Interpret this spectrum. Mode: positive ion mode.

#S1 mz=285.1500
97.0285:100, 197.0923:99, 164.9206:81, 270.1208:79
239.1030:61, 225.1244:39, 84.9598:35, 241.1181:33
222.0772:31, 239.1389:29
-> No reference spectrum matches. No confident formula. It comes off at 50 s.

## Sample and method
Source given for the study: environmental samples
MS platform: Q Exactive
Preparation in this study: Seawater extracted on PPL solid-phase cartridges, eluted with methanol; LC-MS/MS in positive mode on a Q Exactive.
Extract: PPL solid-phase extraction
Material: seawater dissolved organic matter
Method: positive mode
Study: Marine DOM Hawaii K-Bay Survey
Repository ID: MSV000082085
